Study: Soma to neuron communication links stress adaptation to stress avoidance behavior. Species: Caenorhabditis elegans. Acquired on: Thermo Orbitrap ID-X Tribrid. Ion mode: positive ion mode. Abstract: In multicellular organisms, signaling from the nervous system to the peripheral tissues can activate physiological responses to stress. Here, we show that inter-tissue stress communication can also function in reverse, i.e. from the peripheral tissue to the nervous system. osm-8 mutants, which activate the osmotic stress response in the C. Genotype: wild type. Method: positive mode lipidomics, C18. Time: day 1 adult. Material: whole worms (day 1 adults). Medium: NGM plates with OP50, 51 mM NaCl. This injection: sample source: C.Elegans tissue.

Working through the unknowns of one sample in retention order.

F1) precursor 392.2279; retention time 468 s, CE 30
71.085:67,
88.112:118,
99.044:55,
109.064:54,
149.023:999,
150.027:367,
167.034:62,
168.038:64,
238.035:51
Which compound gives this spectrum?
Tentatively CCC=CCC1C(CC(=O)O)CCC1OC1OC(CO)C(O)C(O)C1O or a related isomer (C18H30O8, [M+NH4]+). The call may need more than this one scan. The spectrum may be mixed.
Fragment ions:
m/z 167.034 C8H7O4+
m/z 149.023 C8H5O3+
m/z 109.064 C7H9O+
m/z 99.044 C5H7O2+
m/z 71.085 C5H11+
Chance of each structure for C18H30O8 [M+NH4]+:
CCC=CCC1C(CC(=O)O)CCC1OC1OC(CO)C(O)C(O)C1O, p=0.27
CCC=CCC1CCC(OC2OC(CO)C(O)C(O)C2O)C1CC(=O)O, p=0.04
not listed, p=0.69

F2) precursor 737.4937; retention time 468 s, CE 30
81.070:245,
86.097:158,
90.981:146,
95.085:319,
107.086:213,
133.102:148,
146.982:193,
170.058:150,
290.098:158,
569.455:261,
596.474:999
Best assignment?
Ion formula C41H71NO8P+; adduct and structure open. The selected precursor is its M+1 isotope peak.

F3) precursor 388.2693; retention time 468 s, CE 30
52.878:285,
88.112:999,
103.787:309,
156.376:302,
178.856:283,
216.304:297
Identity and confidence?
Tentative composition C20H38NO6+. A better scan would help confirm this. Much of the strong signal is not assigned to this ion.

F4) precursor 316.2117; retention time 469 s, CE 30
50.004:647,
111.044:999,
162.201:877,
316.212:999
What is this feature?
Tentative composition C16H30NO5+. A better scan would help confirm this.

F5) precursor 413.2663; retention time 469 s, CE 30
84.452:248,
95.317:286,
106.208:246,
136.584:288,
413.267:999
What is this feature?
Ion formula C24H38NaO4+; adduct and structure open. A better scan would help confirm this. Much of the strong signal is not assigned to this ion.

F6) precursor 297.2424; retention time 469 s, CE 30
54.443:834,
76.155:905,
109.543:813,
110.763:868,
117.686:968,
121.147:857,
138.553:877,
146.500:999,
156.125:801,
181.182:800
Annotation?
Ion formula C18H33O3+; adduct and structure open. A better scan would help confirm this. Much of the strong signal is not assigned to this ion. The spectrum may be mixed.

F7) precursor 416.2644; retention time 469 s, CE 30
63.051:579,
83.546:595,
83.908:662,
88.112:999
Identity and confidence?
Tentative composition C21H38NO7+. Another ion of the same compound would help confirm this. Much of the strong signal is not assigned to this ion. The spectrum may be mixed.

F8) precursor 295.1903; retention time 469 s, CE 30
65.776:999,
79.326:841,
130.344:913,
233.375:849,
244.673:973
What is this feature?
Ion formula C17H27O4+; adduct and structure open. A better scan would help confirm this. Much of the strong signal is not assigned to this ion. The spectrum may be mixed.

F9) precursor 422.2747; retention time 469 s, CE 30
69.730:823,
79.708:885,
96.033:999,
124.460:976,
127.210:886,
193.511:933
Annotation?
Tentative composition C20H40NO8+. Another ion of the same compound would help confirm this. Much of the strong signal is not assigned to this ion. The spectrum may be mixed.

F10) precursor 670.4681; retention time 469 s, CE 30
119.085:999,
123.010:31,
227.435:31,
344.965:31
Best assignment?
Tentative composition C40H64NO7+. A better scan would help confirm this.
Fragment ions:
m/z 119.085 C9H11+

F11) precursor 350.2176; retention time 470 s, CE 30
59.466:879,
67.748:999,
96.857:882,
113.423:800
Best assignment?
Tentative composition C16H32NO7+. Another ion of the same compound would help confirm this. Much of the strong signal is not assigned to this ion.

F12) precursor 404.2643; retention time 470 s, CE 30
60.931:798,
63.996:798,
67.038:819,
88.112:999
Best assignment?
Tentative composition C20H38NO7+. A better scan would help confirm this.

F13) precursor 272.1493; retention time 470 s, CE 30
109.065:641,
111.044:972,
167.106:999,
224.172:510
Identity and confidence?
Likely formula C13H18O5 ([M+NH4]+, ion C13H22NO5+). A better scan would help confirm this.
Fragment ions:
m/z 167.106 C10H15O2+ loss of C3H7NO3
m/z 111.044 C6H7O2+ loss of C7H15NO3
m/z 109.065 C7H9O+ loss of C6H13NO4

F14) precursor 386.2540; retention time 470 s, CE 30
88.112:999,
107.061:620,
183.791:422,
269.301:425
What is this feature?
Ion formula C20H36NO6+; adduct and structure open. A better scan would help confirm this. Much of the strong signal is not assigned to this ion. The spectrum may be mixed.

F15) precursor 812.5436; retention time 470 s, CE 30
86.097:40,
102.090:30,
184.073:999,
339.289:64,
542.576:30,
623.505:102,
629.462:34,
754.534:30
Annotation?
Likely the lipid PS 38:4 (C44H78NO10P, [M+H]+).
Fragment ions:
m/z 339.289 C21H39O3+
m/z 184.073 C5H15NO4P+

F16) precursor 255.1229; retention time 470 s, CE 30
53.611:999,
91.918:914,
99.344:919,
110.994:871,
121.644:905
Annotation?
Tentative composition C13H19O5+. A better scan would help confirm this. Much of the strong signal is not assigned to this ion. The spectrum may be mixed.

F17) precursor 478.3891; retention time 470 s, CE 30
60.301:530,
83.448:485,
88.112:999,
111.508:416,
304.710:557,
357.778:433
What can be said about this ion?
Tentative composition C29H52NO4+. Much of the strong signal is not assigned to this ion. The spectrum may be mixed.

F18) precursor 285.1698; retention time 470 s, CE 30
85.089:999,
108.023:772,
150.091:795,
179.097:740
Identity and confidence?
Tentative composition C15H25O5+. Another ion of the same compound would help confirm this. Much of the strong signal is not assigned to this ion.

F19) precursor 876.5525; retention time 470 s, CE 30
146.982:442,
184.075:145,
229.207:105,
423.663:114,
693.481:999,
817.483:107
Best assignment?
Tentative composition C50H80NNaO8P+. Another ion of the same compound would help confirm this.
Fragment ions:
m/z 693.481 C38H71NaO7P+ loss of C12H9NO
m/z 184.075 C12H10NO+
m/z 146.982 C2H5NaO4P+
